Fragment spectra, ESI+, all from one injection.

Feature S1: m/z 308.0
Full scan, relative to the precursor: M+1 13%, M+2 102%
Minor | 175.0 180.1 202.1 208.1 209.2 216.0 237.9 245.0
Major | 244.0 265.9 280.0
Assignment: Likely inorganic or metal-containing ion. A better scan would help confirm this. Confidence 0.78. RT 3385 s. Collision energy 35.

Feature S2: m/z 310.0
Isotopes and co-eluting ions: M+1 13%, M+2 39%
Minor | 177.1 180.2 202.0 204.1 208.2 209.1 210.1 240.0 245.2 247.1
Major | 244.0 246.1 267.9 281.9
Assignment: Likely inorganic or metal-containing ion. A better scan would help confirm this. Confidence 0.78. RT 3385 s. Collision energy 35.

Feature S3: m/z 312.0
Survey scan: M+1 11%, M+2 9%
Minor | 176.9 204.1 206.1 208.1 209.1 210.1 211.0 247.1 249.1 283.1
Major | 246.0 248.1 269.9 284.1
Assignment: Likely inorganic or metal-containing ion. A better scan would help confirm this. Confidence 0.78. RT 3386 s. Collision energy 35.

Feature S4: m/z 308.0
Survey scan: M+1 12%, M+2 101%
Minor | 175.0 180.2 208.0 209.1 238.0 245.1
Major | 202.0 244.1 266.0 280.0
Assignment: Likely inorganic or metal-containing ion. A better scan would help confirm this. Confidence 0.78. RT 3387 s. Collision energy 35.

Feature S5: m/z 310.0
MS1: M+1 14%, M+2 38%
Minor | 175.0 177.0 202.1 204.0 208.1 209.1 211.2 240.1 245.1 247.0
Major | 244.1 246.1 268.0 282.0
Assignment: Likely inorganic or metal-containing ion. A better scan would help confirm this. Confidence 0.78. RT 3387 s. Collision energy 35.

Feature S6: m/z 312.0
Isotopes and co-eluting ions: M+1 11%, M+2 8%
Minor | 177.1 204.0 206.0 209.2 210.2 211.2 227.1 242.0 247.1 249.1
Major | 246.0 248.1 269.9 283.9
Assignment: Likely inorganic or metal-containing ion. A better scan would help confirm this. Confidence 0.78. RT 3387 s. Collision energy 35.

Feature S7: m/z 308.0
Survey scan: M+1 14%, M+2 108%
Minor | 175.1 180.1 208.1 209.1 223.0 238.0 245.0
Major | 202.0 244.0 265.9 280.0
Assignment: Likely inorganic or metal-containing ion. A better scan would help confirm this. Confidence 0.78. RT 3388 s. Collision energy 35.

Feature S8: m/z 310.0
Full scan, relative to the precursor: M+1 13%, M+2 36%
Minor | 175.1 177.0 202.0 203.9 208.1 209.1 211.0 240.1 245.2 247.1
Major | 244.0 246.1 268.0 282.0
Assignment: Likely inorganic or metal-containing ion. A better scan would help confirm this. Confidence 0.78. RT 3388 s. Collision energy 35.

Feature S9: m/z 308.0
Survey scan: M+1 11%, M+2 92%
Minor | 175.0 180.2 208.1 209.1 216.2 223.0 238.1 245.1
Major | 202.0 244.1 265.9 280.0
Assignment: Likely inorganic or metal-containing ion. A better scan would help confirm this. Confidence 0.78. RT 3390 s. Collision energy 35.

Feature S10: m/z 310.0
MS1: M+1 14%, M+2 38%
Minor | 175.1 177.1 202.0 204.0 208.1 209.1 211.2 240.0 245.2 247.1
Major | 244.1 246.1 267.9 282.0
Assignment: Likely inorganic or metal-containing ion. A better scan would help confirm this. Confidence 0.78. RT 3390 s. Collision energy 35.

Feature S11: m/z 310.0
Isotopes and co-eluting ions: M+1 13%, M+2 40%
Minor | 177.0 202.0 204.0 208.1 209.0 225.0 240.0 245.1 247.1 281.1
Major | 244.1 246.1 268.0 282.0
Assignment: Likely inorganic or metal-containing ion. A better scan would help confirm this. Confidence 0.78. RT 3391 s. Collision energy 35.

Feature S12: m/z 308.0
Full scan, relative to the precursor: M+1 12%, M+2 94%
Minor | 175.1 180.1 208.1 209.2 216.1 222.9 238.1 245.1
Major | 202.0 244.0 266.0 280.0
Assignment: Likely inorganic or metal-containing ion. A better scan would help confirm this. Confidence 0.78. RT 3392 s. Collision energy 35.

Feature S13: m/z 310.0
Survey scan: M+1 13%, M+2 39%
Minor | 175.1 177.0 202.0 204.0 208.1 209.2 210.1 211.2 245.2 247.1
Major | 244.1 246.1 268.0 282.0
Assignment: Likely inorganic or metal-containing ion. A better scan would help confirm this. Confidence 0.78. RT 3393 s. Collision energy 35.

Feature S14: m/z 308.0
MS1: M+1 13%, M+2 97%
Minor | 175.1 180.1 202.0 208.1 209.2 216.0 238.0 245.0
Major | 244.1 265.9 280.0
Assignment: Likely inorganic or metal-containing ion. A better scan would help confirm this. Confidence 0.78. RT 3394 s. Collision energy 35.

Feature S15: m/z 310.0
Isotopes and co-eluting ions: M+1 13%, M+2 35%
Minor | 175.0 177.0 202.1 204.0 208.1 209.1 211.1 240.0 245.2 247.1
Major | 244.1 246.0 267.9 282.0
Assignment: Likely inorganic or metal-containing ion. A better scan would help confirm this. Confidence 0.78. RT 3394 s. Collision energy 35.

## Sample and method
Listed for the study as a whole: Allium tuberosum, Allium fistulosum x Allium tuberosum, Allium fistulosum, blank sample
MS platform: LTQ-FT (Thermo Fisher Scientific)
Sample: tissue: leaf; cultivar: Nakamidori; organism: Allium fistulosum x Allium tuberosum
Study: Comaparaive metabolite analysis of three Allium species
